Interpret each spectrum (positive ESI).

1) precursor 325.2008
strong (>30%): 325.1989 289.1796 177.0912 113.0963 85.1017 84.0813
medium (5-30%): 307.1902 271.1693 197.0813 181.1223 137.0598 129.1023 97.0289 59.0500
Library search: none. No confident formula. Mass differences fit H2O to 307.1902, 2 H2O to 289.1796, 3 H2O to 271.1693. Fragments with one fitting formula: 129.1023 C6H13N2O+, 113.0963 C7H13O+, 97.0289 C5H5O2+, 85.1017 C6H13+, 84.0813 C5H10N+. Possible markers: 84.0813 (lysine or pipecolate immonium). Observed at 2.8 min.

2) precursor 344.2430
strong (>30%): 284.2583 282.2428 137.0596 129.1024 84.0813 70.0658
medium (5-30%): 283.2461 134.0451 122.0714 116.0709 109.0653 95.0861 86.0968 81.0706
[M+H]+ of C18H33NO5; a weak lead is N-Myristoyl Aspartic acid, CCCCCCCCCCCCCC(=O)NC(CC(=O)O)C(=O)O or something close to it. (p = 0.50). Observed at 3.0 min.
Structure candidates for C18H33NO5 [M+H]+, most likely first: N-Myristoyl Aspartic acid, CCCCCCCCCCCCCC(=O)NC(CC(=O)O)C(=O)O (0.18); 2-[carboxymethyl(tetradecanoyl)amino]acetic acid, CCCCCCCCCCCCCC(=O)N(CC(=O)O)CC(=O)O (0.06); other (0.76)
Assigned peaks: 282.2428 = C17H32NO2+ (loss of CH2O3); 137.0596 = C8H9O2+; 134.0451 = C4H8NO4+; 116.0709 = C5H10NO2+; 109.0653 = C7H9O+; 95.0861 = C7H11+; 86.0968 = C5H12N+; 84.0813 = C5H10N+; 81.0706 = C6H9+; 70.0658 = C4H8N+

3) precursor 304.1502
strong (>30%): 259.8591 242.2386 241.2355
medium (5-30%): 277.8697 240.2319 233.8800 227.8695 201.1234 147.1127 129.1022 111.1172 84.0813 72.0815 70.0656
Ion C12H22N3O6+, likely [M+H]+ of C12H21N3O6; structure open. Some main peaks are unassigned, so the spectrum may be mixed. Observed at 3.1 min.

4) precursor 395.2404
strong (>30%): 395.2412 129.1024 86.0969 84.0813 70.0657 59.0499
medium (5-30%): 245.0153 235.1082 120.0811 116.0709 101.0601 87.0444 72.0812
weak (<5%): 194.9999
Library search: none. Ranked ion formulas (unconfirmed): C18H31N6O4+ (87% of fragment height). Top candidate: [M+H]+ of C18H30N6O4. Assuming C18H31N6O4+: assigned ions: 235.1082 C12H15N2O3+, 129.1024 C6H13N2O+, 120.0811 C8H10N+, 116.0709 C5H10NO2+, 101.0601 C5H9O2+, 87.0444 C4H7O2+, 86.0969 C5H12N+, 84.0813 C5H10N+, 72.0812 C4H10N+, 70.0657 C4H8N+, 59.0499 C3H7O+. Observed at 3.1 min.

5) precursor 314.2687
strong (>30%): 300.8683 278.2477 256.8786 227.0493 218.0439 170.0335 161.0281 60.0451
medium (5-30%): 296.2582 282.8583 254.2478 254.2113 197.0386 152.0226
Ion C18H36NO3+, likely [M+H]+ of C18H35NO3; structure open. Some main peaks are unassigned, so the spectrum may be mixed. Observed at 3.2 min.

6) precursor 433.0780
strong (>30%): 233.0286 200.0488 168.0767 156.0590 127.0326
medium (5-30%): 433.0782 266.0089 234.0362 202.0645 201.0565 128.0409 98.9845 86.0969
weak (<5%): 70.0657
Ion C14H21N6O4S3+, likely [M+H]+ of C14H20N6O4S3; structure open. (p = 0.88). Observed at 3.2 min.
Structure candidates for C14H20N6O4S3 [M+H]+, most likely first: Cn1cnc(SSSc2ncn(C)c2CC(N)C(=O)O)c1CC(N)C(=O)O (in silico) (0.19); other (0.81)
Assigned peaks: 433.0782 = precursor; 266.0089 = C7H12N3O2S3+; 202.0645 = C7H12N3O2S+; 200.0488 = C7H10N3O2S+; 168.0767 = C7H10N3O2+; 156.0590 = C6H10N3S+; 127.0326 = C5H7N2S+; 86.0969 = C5H12N+

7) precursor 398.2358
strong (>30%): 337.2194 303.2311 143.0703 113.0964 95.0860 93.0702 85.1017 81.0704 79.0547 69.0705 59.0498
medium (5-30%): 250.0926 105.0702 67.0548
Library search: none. Ranked ion formulas (unconfirmed): C21H36NO4S+ (86% of fragment height). Top candidate: [M+H]+ of C21H35NO4S. Assuming C21H36NO4S+: fragments: 337.2194 C20H33O2S+, 143.0703 C7H11O3+, 113.0964 C7H13O+, 105.0702 C8H9+, 95.0860 C7H11+, 93.0702 C7H9+, 85.1017 C6H13+, 81.0704 C6H9+, 79.0547 C6H7+, 69.0705 C5H9+, 67.0548 C5H7+, 59.0498 C3H7O+. Observed at 3.2 min.

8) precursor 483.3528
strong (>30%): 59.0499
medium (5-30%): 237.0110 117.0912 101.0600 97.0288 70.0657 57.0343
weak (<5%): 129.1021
[M+H]+ of C24H50O9; best candidate, uncertain: PPG (8), CC(O)COC(C)COC(C)COC(C)COC(C)COC(C)COC(C)COC(C)CO. Likely class: Organooxygen compounds. (p = 0.57). Observed at 3.3 min.
Structure candidates for C24H50O9 [M+H]+, most likely first: PPG (8), CC(O)COC(C)COC(C)COC(C)COC(C)COC(C)COC(C)COC(C)CO (0.57); other (0.43)
Assigned peaks: 117.0912 = C6H13O2+; 101.0600 = C5H9O2+; 97.0288 = C5H5O2+; 59.0499 = C3H7O+; 57.0343 = C3H5O+

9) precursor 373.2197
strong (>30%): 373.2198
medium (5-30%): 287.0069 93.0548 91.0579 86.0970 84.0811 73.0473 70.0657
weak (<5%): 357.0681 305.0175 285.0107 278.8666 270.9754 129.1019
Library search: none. No confident formula. Fragments with one fitting formula: 93.0548 C3H9O3+, 86.0970 C5H12N+, 84.0811 C5H10N+, 70.0657 C4H8N+. Possible markers: 86.0970 (leucine or isoleucine immonium), 84.0811 (lysine or pipecolate immonium), 70.0657 (proline immonium). Observed at 3.3 min.

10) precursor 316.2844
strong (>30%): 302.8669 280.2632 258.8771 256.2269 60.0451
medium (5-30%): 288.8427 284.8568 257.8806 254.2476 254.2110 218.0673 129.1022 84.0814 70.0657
Ion C18H38NO3+, likely [M+H]+ of C18H37NO3; structure open. Observed at 3.4 min.

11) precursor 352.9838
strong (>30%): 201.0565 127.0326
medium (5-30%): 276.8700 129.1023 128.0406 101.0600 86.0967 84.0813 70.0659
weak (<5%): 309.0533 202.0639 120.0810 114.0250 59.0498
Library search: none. No confident formula. Fragments with one fitting formula: 129.1023 C6H13N2O+, 101.0600 C5H9O2+, 86.0967 C5H12N+, 84.0813 C5H10N+, 70.0659 C4H8N+. Observed at 3.4 min.

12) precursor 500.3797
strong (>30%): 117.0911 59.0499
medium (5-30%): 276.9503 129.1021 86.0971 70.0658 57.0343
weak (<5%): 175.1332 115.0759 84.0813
[M+NH4]+ of C24H50O9; best candidate, uncertain: PPG (8), CC(O)COC(C)COC(C)COC(C)COC(C)COC(C)COC(C)COC(C)CO. Likely class: Organooxygen compounds. (p = 0.69). Observed at 3.4 min.
Structure candidates for C24H50O9 [M+NH4]+, most likely first: PPG (8), CC(O)COC(C)COC(C)COC(C)COC(C)COC(C)COC(C)COC(C)CO (0.69); CC(O)COC(C)COC(C)COC(C)COCC(C)OCC(C)OCC(C)OCC(C)O (0.06); other (0.25)
Assigned peaks: 117.0911 = C6H13O2+; 59.0499 = C3H7O+; 57.0343 = C3H5O+

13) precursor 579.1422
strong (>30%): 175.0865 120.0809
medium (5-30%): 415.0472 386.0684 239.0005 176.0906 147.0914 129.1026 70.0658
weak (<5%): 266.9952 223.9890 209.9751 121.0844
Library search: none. No confident formula. Fragments with one fitting formula: 147.0914 C9H11N2+, 129.1026 C6H13N2O+, 120.0809 C8H10N+, 70.0658 C4H8N+. Possible markers: 120.0809 (phenylalanine immonium). Observed at 3.4 min.

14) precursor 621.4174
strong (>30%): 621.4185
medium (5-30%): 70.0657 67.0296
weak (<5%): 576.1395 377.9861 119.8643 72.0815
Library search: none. No confident formula. Fragments with one fitting formula: 72.0815 C4H10N+, 70.0657 C4H8N+, 67.0296 C3H3N2+. Possible markers: 70.0657 (proline immonium). Observed at 3.5 min.

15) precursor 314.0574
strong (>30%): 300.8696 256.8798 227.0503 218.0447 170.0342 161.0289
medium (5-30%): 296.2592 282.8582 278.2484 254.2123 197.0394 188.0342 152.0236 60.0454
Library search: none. No confident formula. Observed at 3.5 min.

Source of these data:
Organism or sample type: Bathymodiolus azoricus
Mass spectrometer: Q Exactive
Preparation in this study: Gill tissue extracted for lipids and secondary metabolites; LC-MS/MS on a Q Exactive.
Material: gill tissue
Title: Bathymodiolus comp
